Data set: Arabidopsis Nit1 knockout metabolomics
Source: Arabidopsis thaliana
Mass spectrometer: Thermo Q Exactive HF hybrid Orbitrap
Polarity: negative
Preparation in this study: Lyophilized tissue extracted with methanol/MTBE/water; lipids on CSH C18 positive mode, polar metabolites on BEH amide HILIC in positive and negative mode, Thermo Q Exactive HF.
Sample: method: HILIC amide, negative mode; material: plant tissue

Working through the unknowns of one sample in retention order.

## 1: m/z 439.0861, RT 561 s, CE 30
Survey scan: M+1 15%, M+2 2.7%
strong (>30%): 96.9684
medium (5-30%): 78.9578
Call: Ion formula probably C12H24O15P-. Confidence 0.67.
Annotated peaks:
78.9578 = O3P-
96.9684 = H2O4P-

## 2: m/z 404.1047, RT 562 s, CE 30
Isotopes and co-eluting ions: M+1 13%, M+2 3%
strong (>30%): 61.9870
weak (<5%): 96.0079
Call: Tentative formulas, best first: C25H14N3O3- (100% of fragment height).

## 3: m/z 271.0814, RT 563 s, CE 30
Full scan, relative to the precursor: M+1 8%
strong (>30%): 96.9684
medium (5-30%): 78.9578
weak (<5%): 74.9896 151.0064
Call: Tentative formulas, best first: C6H16N4O6P- (73% of fragment height).

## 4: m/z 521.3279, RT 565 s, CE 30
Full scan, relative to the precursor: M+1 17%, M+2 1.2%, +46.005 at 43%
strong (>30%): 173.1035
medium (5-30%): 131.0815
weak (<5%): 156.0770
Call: No confident match or formula.

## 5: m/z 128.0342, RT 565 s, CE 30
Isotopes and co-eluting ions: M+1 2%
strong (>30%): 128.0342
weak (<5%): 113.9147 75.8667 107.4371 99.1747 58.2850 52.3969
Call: Ion formula probably C5H6NO3-. A better scan would help confirm this.

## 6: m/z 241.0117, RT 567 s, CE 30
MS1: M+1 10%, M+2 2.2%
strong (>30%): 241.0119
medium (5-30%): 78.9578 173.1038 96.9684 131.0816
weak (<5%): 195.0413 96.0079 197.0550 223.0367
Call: Losses from the precursor: C6H10O5 to 78.9578. By mass alone: 96.0079 C4H2NO2-.

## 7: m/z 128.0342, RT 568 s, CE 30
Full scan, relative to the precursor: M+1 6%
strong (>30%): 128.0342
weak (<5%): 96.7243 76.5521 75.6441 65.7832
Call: Ion formula probably C5H6NO3-. A better scan would help confirm this.

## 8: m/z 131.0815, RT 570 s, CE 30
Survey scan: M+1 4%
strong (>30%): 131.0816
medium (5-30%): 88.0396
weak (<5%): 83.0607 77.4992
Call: Ion formula probably C5H11N2O2-. A better scan would help confirm this. Confidence 0.83.
Annotated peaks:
83.0607 = C4H7N2-
88.0396 = C3H6NO2-
131.0816 = precursor

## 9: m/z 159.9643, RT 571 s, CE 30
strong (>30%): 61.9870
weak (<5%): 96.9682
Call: Reads as salt cluster ion (H3NO7P-). Confidence 0.97.

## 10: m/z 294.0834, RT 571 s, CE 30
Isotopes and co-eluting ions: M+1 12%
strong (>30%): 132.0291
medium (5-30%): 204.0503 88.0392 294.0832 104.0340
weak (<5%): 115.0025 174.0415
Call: Tentatively O=C(O)CC(NCC(=O)C(O)C(O)C(O)CO)C(=O)O (C10H17NO9, [M-H]-). Likely class: Carboxylic acids and derivatives. Confidence 0.52.
Structure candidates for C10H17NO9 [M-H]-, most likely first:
52% O=C(O)CC(NCC(=O)C(O)C(O)C(O)CO)C(=O)O
4% O=C(O)CC(NCC1(O)OC(CO)C(O)C1O)C(=O)O
44% something else
Annotated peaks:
88.0392 = C3H6NO2-
104.0340 = C3H6NO3-
132.0291 = C4H6NO4-
204.0503 = C7H10NO6-
294.0832 = precursor

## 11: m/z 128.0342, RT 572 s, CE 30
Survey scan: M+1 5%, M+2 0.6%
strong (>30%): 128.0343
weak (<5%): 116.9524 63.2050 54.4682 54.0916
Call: Ion formula probably C5H6NO3-. A better scan would help confirm this.

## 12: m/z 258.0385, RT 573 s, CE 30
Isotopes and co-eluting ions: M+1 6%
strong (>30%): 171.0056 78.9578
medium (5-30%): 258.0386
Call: Tentatively glycero-3-phosphoserine, NC(COP(=O)(O)OCC(O)CO)C(=O)O (C6H14NO8P, [M-H]-). Likely class: Glycerophospholipids. Confidence 0.64.
Structure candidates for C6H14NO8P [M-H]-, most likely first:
64% glycero-3-phosphoserine, NC(COP(=O)(O)OCC(O)CO)C(=O)O
5% NC(COP(=O)(O)OC(CO)CO)C(=O)O
31% something else
Annotated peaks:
78.9578 = O3P-
171.0056 = C3H8O6P-
258.0386 = precursor

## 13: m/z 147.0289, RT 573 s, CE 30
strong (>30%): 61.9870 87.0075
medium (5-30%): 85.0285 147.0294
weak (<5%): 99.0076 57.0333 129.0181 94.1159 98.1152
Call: Ion formula C5H7O5-; adduct and structure open. Much of the strong signal is not assigned to this ion. The spectrum may be mixed.

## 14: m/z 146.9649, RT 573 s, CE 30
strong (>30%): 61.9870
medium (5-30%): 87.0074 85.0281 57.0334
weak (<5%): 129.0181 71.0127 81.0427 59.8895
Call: Unassigned.

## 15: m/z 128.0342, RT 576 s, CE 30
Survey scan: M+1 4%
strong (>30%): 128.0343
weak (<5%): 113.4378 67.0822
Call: Ion formula probably C5H6NO3-. A better scan would help confirm this.

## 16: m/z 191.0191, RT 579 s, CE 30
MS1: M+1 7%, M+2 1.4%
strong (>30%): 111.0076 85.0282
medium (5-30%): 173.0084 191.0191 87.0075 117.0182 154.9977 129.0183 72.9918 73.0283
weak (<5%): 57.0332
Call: [M-H]- of C6H8O7; probably Citric acid, O=C(O)CC(O)(CC(=O)O)C(=O)O or a near isomer. Likely class: Carboxylic acids and derivatives. Confidence 0.81.
Structure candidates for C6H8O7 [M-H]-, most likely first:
46% Citric acid, O=C(O)CC(O)(CC(=O)O)C(=O)O
54% something else
Annotated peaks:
72.9918 = C2HO3-
73.0283 = C3H5O2-
85.0282 = C4H5O2-
87.0075 = C3H3O3-
111.0076 = C5H3O3-
117.0182 = C4H5O4-
129.0183 = C5H5O4-
173.0084 = C6H5O6-
191.0191 = precursor

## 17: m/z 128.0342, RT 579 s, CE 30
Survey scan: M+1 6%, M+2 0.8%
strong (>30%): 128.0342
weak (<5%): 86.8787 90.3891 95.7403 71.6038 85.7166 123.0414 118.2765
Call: Ion formula probably C5H6NO3-. A better scan would help confirm this.

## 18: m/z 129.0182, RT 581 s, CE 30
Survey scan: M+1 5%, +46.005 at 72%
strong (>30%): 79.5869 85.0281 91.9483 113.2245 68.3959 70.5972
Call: Ion formula probably C5H5O4-. A better scan would help confirm this. Much of the strong signal is not assigned to this ion.

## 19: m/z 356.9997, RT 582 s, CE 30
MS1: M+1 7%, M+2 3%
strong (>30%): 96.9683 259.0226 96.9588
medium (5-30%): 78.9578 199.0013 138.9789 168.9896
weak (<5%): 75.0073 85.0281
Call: Ion formula C6H15O13P2-; adduct and structure open.

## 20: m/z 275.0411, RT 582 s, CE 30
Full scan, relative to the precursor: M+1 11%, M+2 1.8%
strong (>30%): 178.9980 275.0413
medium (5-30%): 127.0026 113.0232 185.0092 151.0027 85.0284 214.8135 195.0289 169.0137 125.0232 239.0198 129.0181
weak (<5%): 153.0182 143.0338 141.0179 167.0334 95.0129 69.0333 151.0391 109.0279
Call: Ion formula probably C10H11O9-. Confidence 0.66.
Annotated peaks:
85.0284 = C4H5O2-
113.0232 = C5H5O3-
125.0232 = C6H5O3-
127.0026 = C5H3O4-
129.0181 = C5H5O4-
169.0137 = C7H5O5-
195.0289 = C9H7O5-
275.0413 = precursor

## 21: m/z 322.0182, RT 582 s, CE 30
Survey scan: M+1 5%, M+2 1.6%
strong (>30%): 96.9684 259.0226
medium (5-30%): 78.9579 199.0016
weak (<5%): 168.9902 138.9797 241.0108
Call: Not annotated.

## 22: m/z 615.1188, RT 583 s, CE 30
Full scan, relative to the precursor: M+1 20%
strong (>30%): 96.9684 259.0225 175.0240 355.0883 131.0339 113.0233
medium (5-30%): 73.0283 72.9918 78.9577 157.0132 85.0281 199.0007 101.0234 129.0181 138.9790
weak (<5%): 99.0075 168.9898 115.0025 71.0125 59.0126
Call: Tentative formulas, best first: C19H28N4O17P- (100% of fragment height). By mass alone: 113.0233 C5H5O3-, 101.0234 C4H5O3-, 73.0283 C3H5O2-, 72.9918 C2HO3-. Often a marker: 113.0233 (hexuronic acid or hexose fragment); isomers are possible.
